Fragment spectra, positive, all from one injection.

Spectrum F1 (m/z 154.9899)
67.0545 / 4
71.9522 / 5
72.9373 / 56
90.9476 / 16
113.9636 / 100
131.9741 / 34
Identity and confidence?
Likely inorganic or metal-containing ion. It comes off at 292 s.

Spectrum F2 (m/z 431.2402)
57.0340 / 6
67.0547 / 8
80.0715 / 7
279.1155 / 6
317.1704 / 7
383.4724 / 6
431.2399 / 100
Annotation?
Ion formula probably C23H36NaO6+. A better scan would help confirm this. It comes off at 271 s.

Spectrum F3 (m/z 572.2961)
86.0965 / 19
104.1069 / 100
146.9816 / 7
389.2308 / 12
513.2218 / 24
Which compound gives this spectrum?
Ion formula probably C26H48NNaO9P+. It comes off at 277 s.
Peak formulas, by exact mass: 86.0965 C5H12N+; 104.1069 C5H14NO+; 146.9816 C2H5NaO4P+; 513.2218 C23H39NaO9P+ (C3H9N lost)

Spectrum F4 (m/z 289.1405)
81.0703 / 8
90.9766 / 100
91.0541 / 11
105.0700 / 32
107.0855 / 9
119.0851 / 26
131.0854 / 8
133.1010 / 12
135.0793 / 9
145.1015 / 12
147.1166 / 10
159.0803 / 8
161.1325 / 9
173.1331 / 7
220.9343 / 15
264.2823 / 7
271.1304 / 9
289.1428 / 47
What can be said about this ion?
Ion formula probably C15H22NaO4+. It comes off at 275 s.

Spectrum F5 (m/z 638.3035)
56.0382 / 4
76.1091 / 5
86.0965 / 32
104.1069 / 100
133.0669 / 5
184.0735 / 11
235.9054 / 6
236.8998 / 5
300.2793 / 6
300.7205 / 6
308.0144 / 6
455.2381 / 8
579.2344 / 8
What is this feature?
By mass alone: 104.1069 C5H14NO+, 86.0965 C5H12N+. Often a marker: 104.1069 (choline); isomers are possible. It comes off at 288 s.

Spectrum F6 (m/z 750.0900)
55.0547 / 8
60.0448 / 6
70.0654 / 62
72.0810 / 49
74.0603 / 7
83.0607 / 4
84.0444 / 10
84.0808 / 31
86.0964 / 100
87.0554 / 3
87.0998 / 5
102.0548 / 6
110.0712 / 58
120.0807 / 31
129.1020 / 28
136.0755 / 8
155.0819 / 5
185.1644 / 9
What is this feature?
By mass alone: 155.0819 C7H11N2O2+, 136.0755 C8H10NO+, 129.1020 C6H13N2O+, 120.0807 C8H10N+, 110.0712 C5H8N3+, 102.0548 C4H8NO2+, 86.0964 C5H12N+, 84.0808 C5H10N+, 84.0444 C4H6NO+, 74.0603 C3H8NO+, 72.0810 C4H10N+, 70.0654 C4H8N+, 60.0448 C2H6NO+, 55.0547 C4H7+. Often a marker: 120.0807 (phenylalanine immonium), 110.0712 (histidine immonium), 84.0808 (lysine or pipecolate immonium); isomers are possible. It comes off at 274 s.

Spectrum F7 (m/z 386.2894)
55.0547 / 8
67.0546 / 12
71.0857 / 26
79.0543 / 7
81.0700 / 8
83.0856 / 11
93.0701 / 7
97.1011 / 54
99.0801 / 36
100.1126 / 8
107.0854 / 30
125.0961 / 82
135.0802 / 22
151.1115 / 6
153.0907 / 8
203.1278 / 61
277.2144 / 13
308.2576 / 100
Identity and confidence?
Ion formula probably C21H40NO5+. Another ion of the same compound would help confirm this. It comes off at 281 s.
Peak formulas, by exact mass: 55.0547 C4H7+; 67.0546 C5H7+; 71.0857 C5H11+; 79.0543 C6H7+; 81.0700 C6H9+; 83.0856 C6H11+; 93.0701 C7H9+; 97.1011 C7H13+; 99.0801 C6H11O+; 100.1126 C6H14N+; 107.0854 C8H11+; 125.0961 C8H13O+; 135.0802 C9H11O+; 151.1115 C10H15O+; 153.0907 C9H13O2+; 203.1278 C10H19O4+ (C11H21NO lost); 308.2576 C19H34NO2+ (C2H6O3 lost)

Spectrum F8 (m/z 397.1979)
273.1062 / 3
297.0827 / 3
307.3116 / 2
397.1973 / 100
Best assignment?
Ion formula probably C22H30NaO5+. It comes off at 288 s.

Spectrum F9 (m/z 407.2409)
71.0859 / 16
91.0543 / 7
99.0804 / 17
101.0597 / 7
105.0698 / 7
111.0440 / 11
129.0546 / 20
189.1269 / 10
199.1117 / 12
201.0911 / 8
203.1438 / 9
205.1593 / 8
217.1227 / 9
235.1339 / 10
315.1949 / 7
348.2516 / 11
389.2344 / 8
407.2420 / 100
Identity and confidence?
Ion formula probably C23H35O6+. Another ion of the same compound would help confirm this. It comes off at 280 s.
Peak formulas, by exact mass: 71.0859 C5H11+; 91.0543 C7H7+; 99.0804 C6H11O+; 101.0597 C5H9O2+; 105.0698 C8H9+; 111.0440 C6H7O2+; 129.0546 C6H9O3+; 189.1269 C13H17O+; 199.1117 C14H15O+; 201.0911 C13H13O2+; 203.1438 C14H19O+; 205.1593 C14H21O+; 217.1227 C14H17O2+ (C9H18O4 lost); 315.1949 C20H27O3+ (C3H8O3 lost); 407.2420 C23H35O6+ (precursor)

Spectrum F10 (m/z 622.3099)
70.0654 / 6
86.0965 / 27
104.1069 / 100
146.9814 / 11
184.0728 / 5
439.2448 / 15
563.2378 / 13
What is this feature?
A weak lead: PC 22:5;O, C30H50NO9P, [M+Na]+. It comes off at 279 s.
Peak formulas, by exact mass: 70.0654 C4H8N+; 86.0965 C5H12N+; 104.1069 C5H14NO+; 146.9814 C2H5NaO4P+; 563.2378 C27H41NaO9P+ (C3H9N lost)

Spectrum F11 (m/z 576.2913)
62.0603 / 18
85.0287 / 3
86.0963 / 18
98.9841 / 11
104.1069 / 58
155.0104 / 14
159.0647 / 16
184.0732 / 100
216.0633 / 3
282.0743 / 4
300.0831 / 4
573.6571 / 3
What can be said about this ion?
Candidate ion formulas, none certain: C27H47NO10P+, score 0.40; C32H43NNaO7+, score 0.09. By mass alone: 104.1069 C5H14NO+, 86.0963 C5H12N+, 62.0603 C2H8NO+. Often a marker: 104.1069 (choline); isomers are possible. It comes off at 280 s.

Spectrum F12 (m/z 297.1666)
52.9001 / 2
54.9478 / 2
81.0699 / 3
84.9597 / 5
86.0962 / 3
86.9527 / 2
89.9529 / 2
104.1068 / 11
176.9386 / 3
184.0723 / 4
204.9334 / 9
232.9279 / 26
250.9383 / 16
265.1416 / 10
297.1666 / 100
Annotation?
Likely inorganic or metal-containing ion. A better scan would help confirm this. It comes off at 268 s.

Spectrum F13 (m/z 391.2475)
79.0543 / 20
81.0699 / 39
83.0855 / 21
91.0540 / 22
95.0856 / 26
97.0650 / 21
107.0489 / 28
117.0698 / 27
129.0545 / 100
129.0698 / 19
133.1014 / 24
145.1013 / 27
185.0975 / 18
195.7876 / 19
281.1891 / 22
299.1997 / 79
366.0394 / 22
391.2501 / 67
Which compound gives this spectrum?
Ion formula probably C23H35O5+. It comes off at 273 s.
Candidates for C23H34O5 [M+H]+, with the chance of each: 0.24 C=C1C(=O)C23C(O)CC4C(C)(C)CCC(OC(=O)CC)C4(C)C2CCC1C3O; 0.11 C=C1CCC2C(C=C(C)C(=O)C3(O)CC(C)C(O)C3C1OC(=O)CC)C2(C)C; 0.65 something else
Peak formulas, by exact mass: 79.0543 C6H7+; 81.0699 C6H9+; 83.0855 C6H11+; 91.0540 C7H7+; 95.0856 C7H11+; 97.0650 C6H9O+; 107.0489 C7H7O+; 117.0698 C9H9+; 129.0545 C6H9O3+; 129.0698 C10H9+; 133.1014 C10H13+; 145.1013 C11H13+; 281.1891 C20H25O+ (C3H10O4 lost); 299.1997 C20H27O2+ (C3H8O3 lost); 391.2501 C23H35O5+ (precursor)

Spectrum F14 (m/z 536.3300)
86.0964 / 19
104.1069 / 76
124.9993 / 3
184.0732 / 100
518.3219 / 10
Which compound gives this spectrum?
Candidate ion formulas, none certain: C28H46N3O7+, score 0.10. By mass alone: 104.1069 C5H14NO+, 86.0964 C5H12N+. Often a marker: 104.1069 (choline); isomers are possible. It comes off at 289 s.

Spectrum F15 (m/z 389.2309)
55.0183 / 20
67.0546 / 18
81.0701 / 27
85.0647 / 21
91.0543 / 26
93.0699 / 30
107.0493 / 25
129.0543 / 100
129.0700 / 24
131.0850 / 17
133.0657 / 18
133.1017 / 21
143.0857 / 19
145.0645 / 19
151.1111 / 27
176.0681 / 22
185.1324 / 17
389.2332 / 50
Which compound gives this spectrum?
Ion formula probably C23H33O5+. It comes off at 285 s.
Peak formulas, by exact mass: 55.0183 C3H3O+; 67.0546 C5H7+; 81.0701 C6H9+; 85.0647 C5H9O+; 91.0543 C7H7+; 93.0699 C7H9+; 107.0493 C7H7O+; 129.0543 C6H9O3+; 129.0700 C10H9+; 131.0850 C10H11+; 133.0657 C9H9O+; 133.1017 C10H13+; 143.0857 C11H11+; 145.0645 C10H9O+; 151.1111 C10H15O+; 185.1324 C14H17+; 389.2332 C23H33O5+ (precursor)

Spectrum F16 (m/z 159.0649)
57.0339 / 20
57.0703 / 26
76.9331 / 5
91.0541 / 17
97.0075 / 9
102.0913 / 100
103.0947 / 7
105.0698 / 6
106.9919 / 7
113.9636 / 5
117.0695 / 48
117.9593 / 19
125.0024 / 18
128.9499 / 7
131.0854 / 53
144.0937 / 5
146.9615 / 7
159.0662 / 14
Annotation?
Ion formula probably C7H11O4+. A better scan would help confirm this. It comes off at 282 s.

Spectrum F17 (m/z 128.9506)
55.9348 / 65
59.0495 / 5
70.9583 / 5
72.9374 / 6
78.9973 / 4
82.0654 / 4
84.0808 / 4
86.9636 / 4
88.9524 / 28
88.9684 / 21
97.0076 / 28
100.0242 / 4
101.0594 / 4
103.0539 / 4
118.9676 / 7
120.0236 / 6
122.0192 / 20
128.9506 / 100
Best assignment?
Likely inorganic or metal-containing ion. It comes off at 273 s.

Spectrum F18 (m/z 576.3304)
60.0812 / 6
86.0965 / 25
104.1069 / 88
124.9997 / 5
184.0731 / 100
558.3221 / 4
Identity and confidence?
Likely formula C28H50NO9P ([M+H]+, ion C28H51NO9P+). It comes off at 282 s.
Peak formulas, by exact mass: 60.0812 C3H10N+; 86.0965 C5H12N+; 104.1069 C5H14NO+; 124.9997 C2H6O4P+; 184.0731 C5H15NO4P+

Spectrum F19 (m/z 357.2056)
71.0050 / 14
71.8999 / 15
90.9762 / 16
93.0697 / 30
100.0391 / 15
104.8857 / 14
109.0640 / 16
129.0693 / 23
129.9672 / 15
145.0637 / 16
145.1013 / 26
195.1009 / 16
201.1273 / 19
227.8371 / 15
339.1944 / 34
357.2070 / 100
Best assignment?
Ion formula probably C22H29O4+. It comes off at 273 s.
Candidates for C22H28O4 [M+H]+, with the chance of each: 0.08 CC12CCC3C4=C(CCC3C1(O)CCC2C1=CC(=O)OC1)CC(=O)CC4; 0.07 CC12CCC3C4CCC(=O)C=C4CCC3C1C1CC1C2(O)C=CC(=O)O; 0.85 something else
Peak formulas, by exact mass: 93.0697 C7H9+; 109.0640 C7H9O+; 129.0693 C10H9+; 145.1013 C11H13+; 195.1009 C11H15O3+ (C11H14O lost); 201.1273 C14H17O+ (C8H12O3 lost); 339.1944 C22H27O3+ (H2O lost); 357.2070 C22H29O4+ (precursor)

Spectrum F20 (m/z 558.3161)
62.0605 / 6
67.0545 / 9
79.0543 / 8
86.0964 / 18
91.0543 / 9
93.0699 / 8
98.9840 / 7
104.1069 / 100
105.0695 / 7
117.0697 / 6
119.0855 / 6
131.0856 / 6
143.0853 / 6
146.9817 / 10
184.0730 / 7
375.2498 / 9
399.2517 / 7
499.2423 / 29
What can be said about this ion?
Likely formula C26H50NO8P ([M+Na]+, ion C26H50NNaO8P+). It comes off at 286 s.
Peak formulas, by exact mass: 62.0605 C2H8NO+; 67.0545 C5H7+; 79.0543 C6H7+; 86.0964 C5H12N+; 91.0543 C7H7+; 93.0699 C7H9+; 104.1069 C5H14NO+; 105.0695 C8H9+; 117.0697 C9H9+; 119.0855 C9H11+; 131.0856 C10H11+; 143.0853 C11H11+; 146.9817 C2H5NaO4P+; 375.2498 C21H36NaO4+ (C5H14NO4P lost); 499.2423 C23H41NaO8P+ (C3H9N lost)

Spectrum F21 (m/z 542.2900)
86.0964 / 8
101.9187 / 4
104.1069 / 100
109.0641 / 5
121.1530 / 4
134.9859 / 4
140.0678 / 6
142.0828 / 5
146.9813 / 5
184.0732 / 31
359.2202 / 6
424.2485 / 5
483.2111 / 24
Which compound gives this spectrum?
By mass alone: 104.1069 C5H14NO+, 86.0964 C5H12N+. Often a marker: 104.1069 (choline); isomers are possible. It comes off at 277 s.

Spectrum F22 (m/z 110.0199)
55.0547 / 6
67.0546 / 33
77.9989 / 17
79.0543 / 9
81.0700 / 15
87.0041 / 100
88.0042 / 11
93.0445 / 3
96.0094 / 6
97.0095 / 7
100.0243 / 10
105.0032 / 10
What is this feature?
Likely magnesium adduct ion: MgC2H4N3O+. A better scan would help confirm this. It comes off at 289 s.

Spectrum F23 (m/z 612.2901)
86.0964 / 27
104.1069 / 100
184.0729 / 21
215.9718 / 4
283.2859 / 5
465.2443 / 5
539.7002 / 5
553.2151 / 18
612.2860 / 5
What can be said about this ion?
Ion formula probably C28H48NNaO10P+. It comes off at 270 s.
Peak formulas, by exact mass: 86.0964 C5H12N+; 104.1069 C5H14NO+; 553.2151 C25H39NaO10P+ (C3H9N lost); 612.2860 C28H48NNaO10P+ (precursor)

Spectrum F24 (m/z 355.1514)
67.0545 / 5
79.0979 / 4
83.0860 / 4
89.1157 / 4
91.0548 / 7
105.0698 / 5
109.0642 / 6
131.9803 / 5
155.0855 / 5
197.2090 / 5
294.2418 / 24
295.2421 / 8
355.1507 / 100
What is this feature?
By mass alone: 155.0855 C12H11+, 105.0698 C8H9+, 91.0548 C7H7+, 83.0860 C6H11+, 67.0545 C5H7+. Often a marker: 91.0548 (benzyl or tropylium); isomers are possible. It comes off at 269 s.

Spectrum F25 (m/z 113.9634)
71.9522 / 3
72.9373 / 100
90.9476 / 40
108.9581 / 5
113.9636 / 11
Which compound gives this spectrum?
Likely inorganic or metal-containing ion. It comes off at 286 s.

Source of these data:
Organism: Mus musculus
MS platform: Q Exactive
Preparation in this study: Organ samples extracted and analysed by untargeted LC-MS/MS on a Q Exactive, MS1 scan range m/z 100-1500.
Material: heart
Sex: female
Title: ABX 3D Mouse Plates 22-28
Repository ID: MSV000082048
